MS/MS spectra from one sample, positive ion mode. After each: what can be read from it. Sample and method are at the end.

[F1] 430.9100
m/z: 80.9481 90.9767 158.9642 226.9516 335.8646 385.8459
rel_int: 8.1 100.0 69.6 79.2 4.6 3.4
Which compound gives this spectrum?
Reads as inorganic or metal-containing ion. Elutes at 0.3 min.

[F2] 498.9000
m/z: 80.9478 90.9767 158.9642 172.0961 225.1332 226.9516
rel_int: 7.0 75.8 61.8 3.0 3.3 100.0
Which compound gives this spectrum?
Likely salt cluster ion: C7H3O10F6Na6+. Elutes at 0.3 min.

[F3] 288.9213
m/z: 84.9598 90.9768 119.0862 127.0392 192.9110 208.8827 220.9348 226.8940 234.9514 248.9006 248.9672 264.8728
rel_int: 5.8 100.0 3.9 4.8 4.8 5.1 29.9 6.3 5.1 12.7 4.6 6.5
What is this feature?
Reads as inorganic or metal-containing ion. Elutes at 0.3 min.

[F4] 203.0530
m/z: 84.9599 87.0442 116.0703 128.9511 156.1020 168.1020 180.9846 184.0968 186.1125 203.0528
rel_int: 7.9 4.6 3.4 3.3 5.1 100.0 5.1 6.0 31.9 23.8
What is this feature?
Best ion formula, uncertain: C6H12NaO6+. This spectrum alone may not be enough to confirm it. Much of the strong signal is not assigned to this ion. Elutes at 0.3 min.

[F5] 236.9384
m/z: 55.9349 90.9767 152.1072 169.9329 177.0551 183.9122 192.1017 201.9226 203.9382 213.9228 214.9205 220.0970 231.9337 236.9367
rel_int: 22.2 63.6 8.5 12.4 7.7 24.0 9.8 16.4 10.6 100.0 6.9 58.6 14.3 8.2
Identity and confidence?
Reads as inorganic or metal-containing ion. This scan alone may not settle the call. Elutes at 0.3 min.

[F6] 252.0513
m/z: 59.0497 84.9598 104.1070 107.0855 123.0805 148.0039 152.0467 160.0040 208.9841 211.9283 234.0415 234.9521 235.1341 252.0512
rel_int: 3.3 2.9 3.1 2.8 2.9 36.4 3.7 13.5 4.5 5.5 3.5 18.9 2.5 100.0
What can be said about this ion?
Best ion formula, uncertain: C6H15NNaO6S+. Class: Organic sulfonic acids and derivatives. Elutes at 0.3 min.
Assigned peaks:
- 59.0497 C3H7O+
- 104.1070 C5H14NO+
- 148.0039 C2H7NNaO3S+
- 160.0040 C3H7NNaO3S+ (loss of C3H8O3)
- 234.0415 C6H13NNaO5S+ (loss of H2O)
- 252.0512 C6H15NNaO6S+ (precursor)
Candidates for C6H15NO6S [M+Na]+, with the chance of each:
- 0.43 TES, O=S(=O)(O)CCNC(CO)(CO)CO
- 0.57 something else

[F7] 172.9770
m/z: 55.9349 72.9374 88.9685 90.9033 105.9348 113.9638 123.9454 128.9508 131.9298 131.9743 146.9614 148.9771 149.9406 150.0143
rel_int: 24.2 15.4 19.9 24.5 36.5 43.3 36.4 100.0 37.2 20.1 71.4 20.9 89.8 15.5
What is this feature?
Reads as inorganic or metal-containing ion. Elutes at 0.3 min.

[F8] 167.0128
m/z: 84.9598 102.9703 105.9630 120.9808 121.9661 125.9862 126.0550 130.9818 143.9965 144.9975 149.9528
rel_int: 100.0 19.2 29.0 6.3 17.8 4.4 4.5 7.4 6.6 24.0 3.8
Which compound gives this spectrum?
Reads as inorganic or metal-containing ion. This scan alone may not settle the call. Elutes at 0.3 min.

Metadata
Instrument: Q Exactive
Preparation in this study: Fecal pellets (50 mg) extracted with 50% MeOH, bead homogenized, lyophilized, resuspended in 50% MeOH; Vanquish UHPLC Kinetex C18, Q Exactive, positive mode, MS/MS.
Run type: standard
Material: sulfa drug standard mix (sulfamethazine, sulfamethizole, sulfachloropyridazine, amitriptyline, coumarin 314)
Title: ONR RatStudy
Repository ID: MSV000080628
